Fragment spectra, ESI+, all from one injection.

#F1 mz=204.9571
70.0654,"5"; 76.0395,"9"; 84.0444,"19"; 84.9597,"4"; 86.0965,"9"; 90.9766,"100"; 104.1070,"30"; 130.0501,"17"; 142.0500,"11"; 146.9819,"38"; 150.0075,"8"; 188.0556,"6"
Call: No confident match or formula. Retention time: 0.2 min.

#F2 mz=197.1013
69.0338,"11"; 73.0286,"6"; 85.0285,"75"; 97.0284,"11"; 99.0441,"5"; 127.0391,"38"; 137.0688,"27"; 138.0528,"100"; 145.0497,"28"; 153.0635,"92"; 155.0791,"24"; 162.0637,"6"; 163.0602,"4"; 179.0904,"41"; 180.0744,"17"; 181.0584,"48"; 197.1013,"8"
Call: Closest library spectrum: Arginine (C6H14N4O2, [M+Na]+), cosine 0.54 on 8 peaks; too weak to name it. Ranked ion formulas (unconfirmed): C6H14N4NaO2+ (75% of fragment height). Precursor loses NH3 to 180.0744, H2O to 179.0904. Fragments with one fitting formula: 69.0338 C4H5O+. Retention time: 0.2 min.

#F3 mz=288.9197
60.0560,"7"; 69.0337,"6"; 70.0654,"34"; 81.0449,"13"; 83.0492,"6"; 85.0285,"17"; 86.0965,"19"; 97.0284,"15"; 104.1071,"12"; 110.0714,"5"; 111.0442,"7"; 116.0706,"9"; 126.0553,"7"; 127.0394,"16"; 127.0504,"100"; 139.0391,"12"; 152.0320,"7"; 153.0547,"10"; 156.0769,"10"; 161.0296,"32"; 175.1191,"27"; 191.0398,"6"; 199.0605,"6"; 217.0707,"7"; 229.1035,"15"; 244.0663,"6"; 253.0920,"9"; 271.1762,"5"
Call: Fragments with one fitting formula: 86.0965 C5H12N+, 85.0285 C4H5O2+, 83.0492 C5H7O+, 81.0449 C4H5N2+, 70.0654 C4H8N+, 69.0337 C4H5O+. Often a marker: 86.0965 (leucine or isoleucine immonium), 70.0654 (proline immonium); isomers are possible. Retention time: 0.2 min.

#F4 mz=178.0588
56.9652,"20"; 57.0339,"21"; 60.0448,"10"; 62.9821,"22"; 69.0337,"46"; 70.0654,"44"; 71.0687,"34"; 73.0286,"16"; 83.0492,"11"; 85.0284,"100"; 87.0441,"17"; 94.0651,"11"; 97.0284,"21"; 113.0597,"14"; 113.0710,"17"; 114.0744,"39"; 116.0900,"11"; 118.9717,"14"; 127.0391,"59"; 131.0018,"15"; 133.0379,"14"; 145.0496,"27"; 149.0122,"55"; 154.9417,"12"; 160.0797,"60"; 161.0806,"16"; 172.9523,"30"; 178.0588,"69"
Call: Precursor loses CH3NO to 133.0379. Fragments with one fitting formula: 127.0391 C6H7O3+, 113.0710 C5H9N2O+, 113.0597 C6H9O2+, 97.0284 C5H5O2+, 87.0441 C4H7O2+, 85.0284 C4H5O2+, 83.0492 C5H7O+, 73.0286 C3H5O2+, 70.0654 C4H8N+, 69.0337 C4H5O+, 60.0448 C2H6NO+, 57.0339 C3H5O+. Often a marker: 70.0654 (proline immonium); isomers are possible. Retention time: 0.2 min.

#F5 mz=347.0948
70.0654,"3"; 72.0810,"2"; 151.0392,"3" C8H7O3+ loss of C4H13NaO7; 151.0755,"4" C9H11O2+ loss of C3H9NaO8; 155.0680,"5" C6H12NaO3+ loss of C6H8O7; 189.0736,"3" C6H14NaO5+ loss of C6H6O5; 199.0581,"3" C7H12NaO5+ loss of C5H8O5; 231.0838,"53" C8H16NaO6+ loss of C4H4O4; 232.0871,"5"; 329.0844,"2" C12H18NaO9+ loss of H2O; 347.0947,"100" precursor
Call: Ion C12H20NaO10+, likely [M+Na]+ of C12H20O10; structure open. This ion alone may not settle the call. Estimated probability 0.85. Retention time: 0.3 min.

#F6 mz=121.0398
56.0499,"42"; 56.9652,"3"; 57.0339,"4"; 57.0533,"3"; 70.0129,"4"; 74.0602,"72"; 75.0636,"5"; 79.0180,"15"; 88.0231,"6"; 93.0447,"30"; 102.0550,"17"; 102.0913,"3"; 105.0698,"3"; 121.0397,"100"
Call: The ion is C6H5N2O+. A better scan would help confirm this. Retention time: 0.3 min.

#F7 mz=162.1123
55.0183,"5" C3H3O+ loss of C4H13NO2; 57.0339,"7" C3H5O+ loss of C4H11NO2; 60.0448,"6" C2H6NO+ loss of C5H10O2; 60.0812,"19" C3H10N+ loss of C4H6O3; 61.0288,"5" C2H5O2+ loss of C5H11NO; 69.0338,"17" C4H5O+ loss of C3H11NO2; 71.0494,"5" C4H7O+ loss of C3H9NO2; 73.0285,"6" C3H5O2+ loss of C4H11NO; 74.0602,"4" C3H8NO+ loss of C4H8O2; 78.9972,"12"; 84.9598,"19"; 85.0284,"37" C4H5O2+ loss of C3H11NO; 87.0441,"7" C4H7O2+ loss of C3H9NO; 97.0076,"42"; 97.0284,"5"; 98.0600,"8" C5H8NO+ loss of C2H8O2; 99.0440,"7" C5H7O2+ loss of C2H9NO; 102.0550,"5" C4H8NO2+ loss of C3H8O; 102.0913,"8" C5H12NO+ loss of C2H4O2; 102.9703,"4"; 103.0390,"33" C4H7O3+ loss of C3H9N; 106.9920,"18"; 116.0708,"13" C5H10NO2+ loss of C2H6O; 116.9720,"5"; 125.0027,"20"; 127.0392,"9"; 127.0754,"6" C7H11O2+ loss of H2O + NH3; 162.1124,"100" precursor
Call: Tentative composition C7H16NO3+. Estimated probability 0.86. Retention time: 0.3 min.

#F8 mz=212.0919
70.0654,"20" C4H8N+ loss of C6H6O4; 84.9597,"8"; 86.0964,"11"; 87.0440,"56" C4H7O2+ loss of C6H7NO2; 88.0757,"21" C4H10NO+ loss of C6H4O3; 88.9684,"8"; 89.0597,"100" C4H9O2+ loss of C6H5NO2; 107.0703,"8" C4H11O3+ loss of C6H3NO; 110.0713,"27"; 113.9637,"48"; 124.0395,"12" C6H6NO2+ loss of C4H8O2; 126.0551,"81" C6H8NO2+ loss of C4H6O2; 131.9745,"8"; 133.0500,"9" C5H9O4+ loss of C5H5N; 133.0862,"51"; 151.0962,"12"; 156.0767,"17"; 166.0498,"9" C8H8NO3+ loss of C2H6O; 168.0655,"9" C8H10NO3+ loss of C2H4O; 170.0449,"9" C7H8NO4+ loss of C3H6; 193.9303,"10"; 194.0451,"17"; 194.0816,"17" C10H12NO3+ loss of H2O; 195.0767,"8"; 195.0872,"8"; 195.1230,"49"; 204.0182,"8"; 212.0919,"65" precursor
Call: Ion C10H14NO4+, likely [M+H]+ of C10H13NO4; structure open. Estimated probability 0.87. Retention time: 0.3 min.

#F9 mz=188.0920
56.0500,"9" C3H6N+ loss of C5H8O4; 70.0654,"19" C4H8N+ loss of C4H6O4; 83.0494,"10" C5H7O+ loss of C3H7NO3; 84.0444,"57" C4H6NO+ loss of C4H8O3; 84.0808,"20" C5H10N+ loss of C3H4O4; 86.0964,"12" C5H12N+ loss of C3H2O4; 90.9476,"11"; 95.0492,"30" C6H7O+ loss of C2H7NO3; 99.0440,"28" C5H7O2+ loss of C3H7NO2; 100.0757,"11" C5H10NO+ loss of C3H4O3; 109.0649,"18" C7H9O+ loss of CH5NO3; 113.9637,"87"; 114.0552,"12" C5H8NO2+ loss of C3H6O2; 116.0707,"15" C5H10NO2+ loss of C3H4O2; 124.0758,"13" C7H10NO+ loss of CH2O2 + H2O; 126.0915,"52" C7H12NO+ loss of CH2O3; 130.0501,"100" C5H8NO3+ loss of C3H6O; 131.9744,"17"; 141.9587,"18"; 142.0501,"64" C6H8NO3+ loss of C2H6O; 142.0864,"25" C7H12NO2+ loss of CH2O2; 144.1022,"10" C7H14NO2+ loss of CO2; 146.0813,"22" C6H12NO3+ loss of C2H2O; 153.0910,"20"; 159.9690,"14"; 170.0448,"18"; 170.0812,"44" C8H12NO3+ loss of H2O; 188.0916,"17" precursor
Call: Ion C8H14NO4+, likely [M+H]+ of C8H13NO4; structure open. Likely class: Carboxylic acids and derivatives. Estimated probability 0.82. Retention time: 0.3 min.

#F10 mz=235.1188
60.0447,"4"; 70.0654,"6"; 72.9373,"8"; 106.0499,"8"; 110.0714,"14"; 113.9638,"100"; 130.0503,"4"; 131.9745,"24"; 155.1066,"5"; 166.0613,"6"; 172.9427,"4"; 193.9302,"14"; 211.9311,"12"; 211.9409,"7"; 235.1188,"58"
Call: Tentative composition C11H15N4O2+. The call may need more than this one scan. Much of the strong signal is not assigned to this ion. Retention time: 0.3 min.

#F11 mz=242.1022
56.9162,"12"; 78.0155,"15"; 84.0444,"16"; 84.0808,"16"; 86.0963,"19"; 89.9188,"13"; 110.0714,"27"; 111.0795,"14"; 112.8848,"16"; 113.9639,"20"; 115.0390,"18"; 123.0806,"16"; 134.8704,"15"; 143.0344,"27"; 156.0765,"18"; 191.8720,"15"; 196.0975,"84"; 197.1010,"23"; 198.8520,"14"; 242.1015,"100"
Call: Tentative composition C11H16NO5+. Retention time: 0.4 min.

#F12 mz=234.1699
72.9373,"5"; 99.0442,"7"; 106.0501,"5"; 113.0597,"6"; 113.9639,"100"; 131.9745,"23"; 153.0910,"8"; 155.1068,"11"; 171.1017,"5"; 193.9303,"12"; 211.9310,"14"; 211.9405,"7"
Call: Tentative composition C11H24NO4+. The call may need more than this one scan. Much of the strong signal is not assigned to this ion. Retention time: 0.4 min.

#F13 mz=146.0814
60.0813,"6" C3H10N+ loss of C3H2O3; 72.0810,"11" C4H10N+ loss of C2H2O3; 78.9972,"7"; 81.0700,"11"; 83.0493,"6" C5H7O+ loss of CH5NO2; 84.0445,"78" C4H6NO+ loss of C2H6O2; 84.0809,"95" C5H10N+ loss of CH2O3; 85.0285,"16" C4H5O2+ loss of C2H7NO; 86.0601,"96" C4H8NO+ loss of C2H4O2; 87.0441,"40" C4H7O2+ loss of C2H5NO; 97.0076,"27"; 99.0440,"9" C5H7O2+ loss of CH5NO; 100.0757,"18" C5H10NO+ loss of CH2O2; 100.1121,"100"; 101.0597,"6" C5H9O2+ loss of CH3NO; 101.1154,"14"; 102.0550,"13" C4H8NO2+ loss of C2H4O; 118.0350,"7"; 118.0653,"9"; 118.9674,"6"; 120.0236,"15"; 123.9646,"18"; 127.0756,"24"; 128.0194,"11"; 128.0708,"11" C6H10NO2+ loss of H2O; 130.0501,"42" C5H8NO3+ loss of CH4; 130.0865,"32"; 146.0813,"14" precursor
Call: The ion is C6H12NO3+. Likely class: Carboxylic acids and derivatives. Estimated probability 1.00. Retention time: 0.4 min.

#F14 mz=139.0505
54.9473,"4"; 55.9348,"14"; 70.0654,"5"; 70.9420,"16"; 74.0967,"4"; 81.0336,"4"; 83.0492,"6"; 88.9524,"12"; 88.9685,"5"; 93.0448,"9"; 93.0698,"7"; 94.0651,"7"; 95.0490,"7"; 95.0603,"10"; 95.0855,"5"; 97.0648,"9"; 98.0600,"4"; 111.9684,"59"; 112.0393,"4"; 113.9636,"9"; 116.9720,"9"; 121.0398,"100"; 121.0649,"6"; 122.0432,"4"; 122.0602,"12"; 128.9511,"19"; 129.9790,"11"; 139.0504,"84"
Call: Ion C6H7N2O2+, likely [M+H]+ of C6H6N2O2; structure open. Retention time: 0.4 min.

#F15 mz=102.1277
56.0499,"1"; 56.9652,"2"; 57.0703,"1" C4H9+ loss of C2H7N; 58.0655,"4" C3H8N+ loss of C3H8; 60.0448,"2"; 60.0560,"1"; 60.0812,"2" C3H10N+ loss of C3H6; 72.0810,"2" C4H10N+ loss of C2H6; 74.0603,"2"; 74.0966,"14" C4H12N+ loss of C2H4; 75.1000,"1"; 79.0180,"1"; 84.9597,"1"; 85.0285,"1"; 97.0075,"1"; 102.1277,"100" precursor
Call: [M+H]+ of C6H15N, probably Triethylamine, CCN(CC)CC. Likely class: Organonitrogen compounds. Estimated probability 0.74. Retention time: 0.5 min.
Ranked candidates for C6H15N [M+H]+: 0.74 Triethylamine, CCN(CC)CC; 0.26 other

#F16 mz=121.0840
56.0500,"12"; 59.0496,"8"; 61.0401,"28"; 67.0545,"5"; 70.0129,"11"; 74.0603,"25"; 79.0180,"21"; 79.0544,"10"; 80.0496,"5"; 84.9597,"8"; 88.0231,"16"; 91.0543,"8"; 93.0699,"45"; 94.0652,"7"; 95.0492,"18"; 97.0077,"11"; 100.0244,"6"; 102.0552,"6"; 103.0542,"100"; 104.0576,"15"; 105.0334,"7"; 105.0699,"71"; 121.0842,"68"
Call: Fragments with one fitting formula: 74.0603 C3H8NO+. Retention time: 0.5 min.

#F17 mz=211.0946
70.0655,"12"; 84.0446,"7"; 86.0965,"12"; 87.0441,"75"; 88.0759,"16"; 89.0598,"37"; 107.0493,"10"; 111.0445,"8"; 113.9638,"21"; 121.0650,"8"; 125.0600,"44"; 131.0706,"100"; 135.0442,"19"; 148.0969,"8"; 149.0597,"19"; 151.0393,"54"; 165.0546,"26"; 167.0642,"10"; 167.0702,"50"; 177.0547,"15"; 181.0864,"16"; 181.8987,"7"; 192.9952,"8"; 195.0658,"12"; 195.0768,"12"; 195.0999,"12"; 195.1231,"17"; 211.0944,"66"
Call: Fragments with one fitting formula: 148.0969 C6H14NO3+, 131.0706 C6H11O3+, 89.0598 C4H9O2+, 88.0759 C4H10NO+, 87.0441 C4H7O2+, 70.0655 C4H8N+. Often a marker: 89.0598 (polyethylene glycol unit); isomers are possible. Retention time: 0.6 min.

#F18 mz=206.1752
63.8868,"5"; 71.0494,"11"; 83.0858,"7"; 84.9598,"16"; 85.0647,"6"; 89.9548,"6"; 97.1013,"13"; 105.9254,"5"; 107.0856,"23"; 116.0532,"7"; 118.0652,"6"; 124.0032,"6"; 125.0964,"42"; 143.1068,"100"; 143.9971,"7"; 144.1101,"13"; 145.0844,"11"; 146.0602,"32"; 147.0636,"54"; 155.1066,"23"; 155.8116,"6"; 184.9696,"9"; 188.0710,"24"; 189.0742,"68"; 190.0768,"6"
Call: Ion C10H24NO3+, likely [M+NH4]+ of C10H20O3; structure open. Much of the strong signal is not assigned to this ion. Retention time: 0.9 min.

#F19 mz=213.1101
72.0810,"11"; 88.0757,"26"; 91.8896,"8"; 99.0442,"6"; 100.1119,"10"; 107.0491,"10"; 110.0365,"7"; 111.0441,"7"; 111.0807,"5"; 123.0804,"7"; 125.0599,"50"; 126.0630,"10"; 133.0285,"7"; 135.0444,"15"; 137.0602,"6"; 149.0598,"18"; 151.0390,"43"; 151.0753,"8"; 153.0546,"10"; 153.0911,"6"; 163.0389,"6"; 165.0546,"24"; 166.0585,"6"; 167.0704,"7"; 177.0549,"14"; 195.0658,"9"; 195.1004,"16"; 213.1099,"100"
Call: Tentative composition C9H18NaO4+. The call may need more than this one scan. Retention time: 1.0 min.

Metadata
Organism or sample type: Homo sapiens
Instrument: Q Exactive
Study design: Pilot test of skin swab samples from people analysed by untargeted LC-MS/MS.
Preparation in this study: Swab extracts dissolved in methanol:water (50:50); 5 ul injection; Q Exactive Thermo mass spectrometer, LC-MS/MS.
Method: Q Exactive, LC-MS/MS
Extract: methanol:water (50:50)
Material: skin swab
Study: CMI Loreal pilot swab samples test
MassIVE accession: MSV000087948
